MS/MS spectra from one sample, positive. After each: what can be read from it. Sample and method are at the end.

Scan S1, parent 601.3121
601.312 [1000] [C28H51NaO10P+ precursor]  546.252 [42]  545.250 [177] [C24H43NaO10P+ loss of C4H8]
528.238 [43]  527.238 [158] [C24H41NaO9P+ loss of C4H10O]  501.261 [52]
499.243 [118] [C23H41NaO8P+ loss of C5H10O2]  471.178 [132] [C20H33NaO9P+ loss of C8H18O]  443.178 [34]
316.103 [92]  315.098 [451]  259.035 [152]
215.046 [41]  179.070 [107]
Identity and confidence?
Likely formula C28H51O10P ([M+Na]+, ion C28H51NaO10P+). tR 496 s.

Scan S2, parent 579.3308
449.192 [66] [C20H34O9P+ loss of C8H18O]  319.060 [155]  291.064 [59]
264.002 [61]  262.996 [1000] [C8H8O8P+]  244.986 [227] [C8H6O7P+]
237.053 [121] [C8H14O6P+]  235.001 [321] [C7H8O7P+]  219.006 [83] [C7H8O6P+]
216.990 [168] [C7H6O6P+]  180.991 [617] [C4H6O6P+]  162.981 [107] [C4H4O5P+]
145.007 [46] [C5H6O3P+]  134.985 [53] [C3H4O4P+]
What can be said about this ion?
Likely formula C28H51O10P ([M+H]+, ion C28H52O10P+). This scan alone may not settle the call. tR 497 s.
Possible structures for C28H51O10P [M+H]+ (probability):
- CCCCOC(=O)CC(C(=O)OCCCC)P(=O)(OCCCC)C(CC(=O)OCCCC)C(=O)OCCCC (in silico): 13%
- none of these: 87%

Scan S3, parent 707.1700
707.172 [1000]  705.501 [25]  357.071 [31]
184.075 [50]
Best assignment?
Likely siloxane background ion. This scan alone may not settle the call. tR 574 s.

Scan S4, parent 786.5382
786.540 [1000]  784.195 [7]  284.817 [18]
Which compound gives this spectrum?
Best ion formula, uncertain: C42H77NO10P+. This scan alone may not settle the call. tR 577 s.

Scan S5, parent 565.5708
327.337 [188] [C20H43N2O+]  311.316 [199]  310.314 [817] [C20H40NO+]
309.334 [76]  300.309 [52]  299.308 [178] [C18H39N2O+]
284.811 [69]  283.281 [221]  282.282 [1000] [C18H36NO+]
281.297 [164] [C18H37N2+]  184.890 [62]
Identity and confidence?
Likely N-[2-(hexadecanoylamino)ethyl]octadecanamide, CCCCCCCCCCCCCCCCCC(=O)NCCNC(=O)CCCCCCCCCCCCCCC or a close isomer (C36H72N2O2, [M+H]+). Likely class: Fatty Acyls. tR 580 s.
Possible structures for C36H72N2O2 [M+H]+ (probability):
- N-[2-(hexadecanoylamino)ethyl]octadecanamide, CCCCCCCCCCCCCCCCCC(=O)NCCNC(=O)CCCCCCCCCCCCCCC: 73%
- none of these: 27%

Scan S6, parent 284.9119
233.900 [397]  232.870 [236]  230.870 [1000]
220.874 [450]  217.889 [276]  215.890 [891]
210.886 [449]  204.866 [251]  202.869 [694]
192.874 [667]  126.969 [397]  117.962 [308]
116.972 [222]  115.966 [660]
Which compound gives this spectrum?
Likely inorganic or metal-containing ion. tR 641 s.

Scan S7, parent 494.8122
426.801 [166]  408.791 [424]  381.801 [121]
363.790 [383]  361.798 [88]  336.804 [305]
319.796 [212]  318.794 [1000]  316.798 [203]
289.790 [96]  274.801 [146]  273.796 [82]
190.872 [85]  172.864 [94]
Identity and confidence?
Likely inorganic or metal-containing ion. tR 642 s.

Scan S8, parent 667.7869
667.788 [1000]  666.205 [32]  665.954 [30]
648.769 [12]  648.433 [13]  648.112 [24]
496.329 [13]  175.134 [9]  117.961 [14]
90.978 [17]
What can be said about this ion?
Likely inorganic or metal-containing ion. This scan alone may not settle the call. tR 675 s.

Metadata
Source: Homo sapiens
MS platform: maXis
Study design: Pregnant participants took a probiotic supplement intended to promote a vaginal microbiome associated with lower risk of spontaneous preterm birth. Vaginal swabs, rectal swabs and urine were collected before and after supplementation and profiled by untargeted LC-MS/MS.
Preparation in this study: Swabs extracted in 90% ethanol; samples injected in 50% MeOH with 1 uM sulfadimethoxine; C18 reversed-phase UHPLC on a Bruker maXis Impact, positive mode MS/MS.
Material: vaginal swab
Treatment: after probiotic supplement
Clinical group: pregnant
Method: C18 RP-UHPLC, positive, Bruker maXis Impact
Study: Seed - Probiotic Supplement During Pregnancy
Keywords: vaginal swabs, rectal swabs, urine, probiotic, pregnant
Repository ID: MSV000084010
